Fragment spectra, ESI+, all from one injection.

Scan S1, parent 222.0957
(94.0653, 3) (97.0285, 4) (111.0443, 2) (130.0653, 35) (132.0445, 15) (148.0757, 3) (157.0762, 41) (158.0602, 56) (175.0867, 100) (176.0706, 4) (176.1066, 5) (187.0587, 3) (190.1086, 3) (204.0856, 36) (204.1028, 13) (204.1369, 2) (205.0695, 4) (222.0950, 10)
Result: [M+H]+ of C11H12N2O3; best candidate, uncertain: Oxindolylalanine, NC(CC1C(=O)Nc2ccccc21)C(=O)O. The selected precursor is its M+1 isotope peak. Retention 1.0 min.

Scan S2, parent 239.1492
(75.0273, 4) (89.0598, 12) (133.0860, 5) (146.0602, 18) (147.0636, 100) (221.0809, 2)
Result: Reads as siloxane background ion. Retention 1.0 min.

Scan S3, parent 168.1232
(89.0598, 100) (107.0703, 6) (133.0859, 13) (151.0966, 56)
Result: [M+NH4]+ of C6H14O4, probably Triethylene glycol, OCCOCCOCCO. Likely class: Organooxygen compounds. Retention 1.1 min.
Peaks:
- 89.0598: C4H9O2+ (piece *CCOCCO)
- 107.0703: C4H11O3+ (piece *OCCOCCO)
- 133.0859: C6H13O3+ (loss of H2O + NH3)
- 151.0966: C6H15O4+ (loss of NH3)
Candidates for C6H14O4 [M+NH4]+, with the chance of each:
- Triethylene glycol, OCCOCCOCCO, p=81%
- none of these, p=19%

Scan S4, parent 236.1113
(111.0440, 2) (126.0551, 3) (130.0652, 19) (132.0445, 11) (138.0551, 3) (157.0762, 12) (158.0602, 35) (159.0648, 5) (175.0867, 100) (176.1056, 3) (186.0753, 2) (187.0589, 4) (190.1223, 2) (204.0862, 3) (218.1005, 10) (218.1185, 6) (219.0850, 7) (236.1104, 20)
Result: Small ions: 130.0652 C9H8N+. Possible markers: 130.0652 (indole methylene). Retention 1.1 min.

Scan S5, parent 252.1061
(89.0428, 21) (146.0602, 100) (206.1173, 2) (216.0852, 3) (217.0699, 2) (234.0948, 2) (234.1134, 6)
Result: Ion formula probably C12H15N2O4+. The selected precursor is its M+1 isotope peak. Retention 1.1 min.

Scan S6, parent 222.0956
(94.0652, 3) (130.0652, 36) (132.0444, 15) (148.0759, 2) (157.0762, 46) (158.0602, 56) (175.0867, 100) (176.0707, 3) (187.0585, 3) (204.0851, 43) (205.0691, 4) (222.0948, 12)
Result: [M+H]+ of C11H12N2O3; best candidate, uncertain: Oxindolylalanine, NC(CC1C(=O)Nc2ccccc21)C(=O)O. The selected precursor is its M+1 isotope peak. Retention 1.1 min.

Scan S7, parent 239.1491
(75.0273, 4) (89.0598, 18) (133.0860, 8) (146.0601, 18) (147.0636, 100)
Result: Reads as siloxane background ion. Retention 1.1 min.

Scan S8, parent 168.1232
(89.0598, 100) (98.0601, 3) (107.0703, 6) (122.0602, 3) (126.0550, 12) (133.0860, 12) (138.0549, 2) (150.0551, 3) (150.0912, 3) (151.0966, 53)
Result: [M+NH4]+ of C6H14O4, probably Triethylene glycol, OCCOCCOCCO. Likely class: Organooxygen compounds. Retention 1.2 min.
Peaks:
- 89.0598: C4H9O2+ (piece *CCOCCO)
- 107.0703: C4H11O3+ (piece *OCCOCCO)
- 133.0860: C6H13O3+ (loss of H2O + NH3)
- 151.0966: C6H15O4+ (loss of NH3)
Candidates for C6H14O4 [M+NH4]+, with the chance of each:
- Triethylene glycol, OCCOCCOCCO, p=81%
- none of these, p=19%

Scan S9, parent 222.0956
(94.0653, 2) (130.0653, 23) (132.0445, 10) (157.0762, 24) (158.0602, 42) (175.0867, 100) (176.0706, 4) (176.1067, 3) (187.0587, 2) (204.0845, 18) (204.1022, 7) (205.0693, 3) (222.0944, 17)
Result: [M+H]+ of C11H12N2O3; best candidate, uncertain: Oxindolylalanine, NC(CC1C(=O)Nc2ccccc21)C(=O)O. The selected precursor is its M+1 isotope peak. Retention 1.2 min.

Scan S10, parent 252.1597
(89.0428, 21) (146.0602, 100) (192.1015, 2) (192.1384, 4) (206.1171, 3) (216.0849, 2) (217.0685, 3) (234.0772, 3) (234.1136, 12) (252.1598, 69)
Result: Composition C14H22NO3+; not identified further. This ion alone may not settle the call. Much of the strong signal is not assigned to this ion. Retention 1.2 min.

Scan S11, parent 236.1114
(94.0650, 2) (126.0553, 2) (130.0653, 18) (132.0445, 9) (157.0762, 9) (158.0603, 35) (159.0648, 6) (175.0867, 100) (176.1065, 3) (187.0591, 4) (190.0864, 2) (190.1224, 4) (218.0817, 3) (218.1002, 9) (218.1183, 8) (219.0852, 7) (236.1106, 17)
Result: Small ions: 130.0653 C9H8N+. Possible markers: 130.0653 (indole methylene). Retention 1.3 min.

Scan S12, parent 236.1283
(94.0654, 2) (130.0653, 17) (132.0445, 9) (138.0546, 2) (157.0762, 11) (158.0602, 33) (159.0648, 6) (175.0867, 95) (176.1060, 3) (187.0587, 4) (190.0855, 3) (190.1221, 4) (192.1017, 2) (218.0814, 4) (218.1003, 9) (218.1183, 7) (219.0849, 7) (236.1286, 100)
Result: Ion formula probably C13H18NO3+. Retention 1.3 min.

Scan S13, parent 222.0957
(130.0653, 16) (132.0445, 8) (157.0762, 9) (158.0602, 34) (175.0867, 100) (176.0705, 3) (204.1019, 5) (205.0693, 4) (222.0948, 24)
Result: [M+H]+ of C11H12N2O3; best candidate, uncertain: Oxindolylalanine, NC(CC1C(=O)Nc2ccccc21)C(=O)O. The selected precursor is its M+1 isotope peak. Retention 1.3 min.

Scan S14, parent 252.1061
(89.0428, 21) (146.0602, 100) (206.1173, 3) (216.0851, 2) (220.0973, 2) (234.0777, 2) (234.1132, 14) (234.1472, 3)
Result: Formula candidates: C13H18NO2S+ (score 0.12, explains 49%). Retention 1.3 min.

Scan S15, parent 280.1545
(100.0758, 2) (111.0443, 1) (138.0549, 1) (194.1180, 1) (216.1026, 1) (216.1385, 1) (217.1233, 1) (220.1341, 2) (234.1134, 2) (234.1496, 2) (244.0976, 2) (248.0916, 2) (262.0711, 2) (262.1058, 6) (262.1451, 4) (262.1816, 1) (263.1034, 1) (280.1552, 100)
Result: Ion formula probably C15H22NO4+. Retention 1.3 min.
Peaks:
- 100.0758: C5H10NO+ (loss of C10H12O3)
- 111.0443: C6H7O2+ (loss of C9H15NO2)
- 138.0549: C7H8NO2+ (loss of C8H14O2)
- 194.1180: C11H16NO2+ (loss of C4H6O2)
- 216.1026: C13H14NO2+ (loss of C2H8O2)
- 216.1385: C14H18NO+ (loss of CH2O2 + H2O)
- 217.1233: C14H17O2+ (loss of CH5NO2)
- 220.1341: C13H18NO2+ (loss of C2H4O2)
- 234.1134: C13H16NO3+ (loss of C2H6O)
- 234.1496: C14H20NO2+ (loss of CH2O2)
- 280.1552: C15H22NO4+ (precursor)

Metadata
Source given for the study: environmental samples
Acquired on: Q Exactive
Study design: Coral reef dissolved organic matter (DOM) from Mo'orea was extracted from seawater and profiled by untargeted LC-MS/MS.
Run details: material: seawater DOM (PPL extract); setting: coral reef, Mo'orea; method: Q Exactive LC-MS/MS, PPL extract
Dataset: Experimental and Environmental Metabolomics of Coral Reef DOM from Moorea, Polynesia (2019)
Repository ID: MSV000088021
